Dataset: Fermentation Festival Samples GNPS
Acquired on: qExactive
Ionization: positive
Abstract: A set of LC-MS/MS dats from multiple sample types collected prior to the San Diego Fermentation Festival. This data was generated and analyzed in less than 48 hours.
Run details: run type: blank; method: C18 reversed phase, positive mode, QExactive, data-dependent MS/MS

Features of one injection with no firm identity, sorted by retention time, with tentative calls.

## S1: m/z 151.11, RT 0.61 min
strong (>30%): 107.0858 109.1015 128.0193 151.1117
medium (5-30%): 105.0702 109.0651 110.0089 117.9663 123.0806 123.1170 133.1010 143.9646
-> By mass alone: 133.1010 C10H13+, 123.1170 C9H15+, 109.1015 C8H13+, 107.0858 C8H11+, 105.0702 C8H9+.

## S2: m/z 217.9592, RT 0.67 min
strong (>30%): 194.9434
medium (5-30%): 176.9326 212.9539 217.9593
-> Likely inorganic or metal-containing ion. Estimated probability 0.80.

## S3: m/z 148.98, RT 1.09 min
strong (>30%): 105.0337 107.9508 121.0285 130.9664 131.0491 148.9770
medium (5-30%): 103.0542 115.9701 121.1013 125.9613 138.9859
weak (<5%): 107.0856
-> No annotation.

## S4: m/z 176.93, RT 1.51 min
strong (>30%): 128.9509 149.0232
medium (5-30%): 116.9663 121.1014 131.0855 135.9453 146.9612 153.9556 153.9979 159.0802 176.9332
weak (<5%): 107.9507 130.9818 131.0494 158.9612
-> No confident match or formula.

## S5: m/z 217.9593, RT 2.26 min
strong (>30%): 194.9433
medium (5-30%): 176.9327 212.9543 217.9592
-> Likely inorganic or metal-containing ion. Estimated probability 0.80.

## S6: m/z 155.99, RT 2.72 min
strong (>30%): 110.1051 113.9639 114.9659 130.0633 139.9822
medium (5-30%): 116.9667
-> Likely inorganic or metal-containing ion. Estimated probability 0.80.

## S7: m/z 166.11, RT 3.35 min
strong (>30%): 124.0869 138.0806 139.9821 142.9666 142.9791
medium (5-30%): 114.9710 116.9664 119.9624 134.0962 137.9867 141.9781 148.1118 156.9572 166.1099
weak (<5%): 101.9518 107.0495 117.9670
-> By mass alone: 134.0962 C9H12N+.

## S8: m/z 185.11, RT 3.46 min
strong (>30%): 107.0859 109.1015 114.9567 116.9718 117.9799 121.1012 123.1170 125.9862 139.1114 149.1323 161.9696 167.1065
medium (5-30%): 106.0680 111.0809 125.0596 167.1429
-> By mass alone: 149.1323 C11H17+, 123.1170 C9H15+, 121.1012 C9H13+, 109.1015 C8H13+, 107.0859 C8H11+.

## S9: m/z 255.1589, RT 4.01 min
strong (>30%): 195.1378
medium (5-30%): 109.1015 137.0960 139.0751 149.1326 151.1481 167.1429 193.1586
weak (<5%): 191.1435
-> By mass alone: 151.1481 C11H19+, 149.1326 C11H17+, 109.1015 C8H13+.

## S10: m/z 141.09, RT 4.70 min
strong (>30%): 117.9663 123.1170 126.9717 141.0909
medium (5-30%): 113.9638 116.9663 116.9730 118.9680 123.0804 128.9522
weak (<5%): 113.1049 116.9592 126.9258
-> No confident match or formula.

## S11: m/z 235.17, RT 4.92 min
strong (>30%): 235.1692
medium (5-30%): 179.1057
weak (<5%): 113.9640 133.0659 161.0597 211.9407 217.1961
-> Unassigned.

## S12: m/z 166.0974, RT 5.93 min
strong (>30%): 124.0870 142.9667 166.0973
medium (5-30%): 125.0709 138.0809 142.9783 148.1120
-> Unknown.

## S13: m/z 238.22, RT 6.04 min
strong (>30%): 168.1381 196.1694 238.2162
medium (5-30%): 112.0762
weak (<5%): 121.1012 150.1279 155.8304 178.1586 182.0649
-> Unassigned.

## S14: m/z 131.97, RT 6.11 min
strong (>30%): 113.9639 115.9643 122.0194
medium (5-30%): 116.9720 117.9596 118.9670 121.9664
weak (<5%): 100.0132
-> Likely inorganic or metal-containing ion. Estimated probability 0.80.

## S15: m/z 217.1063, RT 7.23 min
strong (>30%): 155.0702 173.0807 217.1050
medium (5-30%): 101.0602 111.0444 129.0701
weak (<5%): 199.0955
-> By mass alone: 129.0701 C10H9+, 101.0602 C5H9O2+.

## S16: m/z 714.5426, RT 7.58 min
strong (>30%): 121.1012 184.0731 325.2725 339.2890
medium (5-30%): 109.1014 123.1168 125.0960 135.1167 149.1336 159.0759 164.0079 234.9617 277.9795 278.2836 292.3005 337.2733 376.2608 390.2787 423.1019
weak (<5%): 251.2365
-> By mass alone: 159.0759 C6H11N2O3+, 149.1336 C11H17+, 135.1167 C10H15+, 123.1168 C9H15+, 121.1012 C9H13+, 109.1014 C8H13+.

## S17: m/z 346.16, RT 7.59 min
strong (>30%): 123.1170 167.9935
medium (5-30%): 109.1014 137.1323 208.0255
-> By mass alone: 137.1323 C10H17+, 123.1170 C9H15+, 109.1014 C8H13+.

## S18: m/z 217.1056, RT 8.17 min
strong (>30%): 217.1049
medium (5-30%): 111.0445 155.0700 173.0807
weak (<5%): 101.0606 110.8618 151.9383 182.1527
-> No annotation.

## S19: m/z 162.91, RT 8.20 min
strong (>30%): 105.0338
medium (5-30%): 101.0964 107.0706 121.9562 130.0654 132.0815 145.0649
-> Unassigned.

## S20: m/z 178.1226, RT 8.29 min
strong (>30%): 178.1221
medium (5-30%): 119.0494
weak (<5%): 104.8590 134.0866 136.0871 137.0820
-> Unassigned.

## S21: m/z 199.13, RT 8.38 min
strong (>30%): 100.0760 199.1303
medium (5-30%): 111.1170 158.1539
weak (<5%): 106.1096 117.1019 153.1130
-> By mass alone: 153.1130 C7H13N4+.

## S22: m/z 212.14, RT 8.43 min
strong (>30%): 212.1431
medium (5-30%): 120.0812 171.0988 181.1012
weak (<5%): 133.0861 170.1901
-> By mass alone: 120.0812 C8H10N+. Often a marker: 120.0812 (phenylalanine immonium); isomers are possible.

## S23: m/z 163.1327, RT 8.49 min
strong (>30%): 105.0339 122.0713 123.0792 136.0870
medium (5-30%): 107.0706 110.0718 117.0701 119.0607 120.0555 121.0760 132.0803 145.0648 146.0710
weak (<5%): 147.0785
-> By mass alone: 107.0706 C4H11O3+.

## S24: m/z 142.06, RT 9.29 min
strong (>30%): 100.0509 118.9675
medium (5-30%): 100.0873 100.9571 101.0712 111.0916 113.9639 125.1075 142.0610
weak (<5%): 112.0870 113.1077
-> Unassigned.
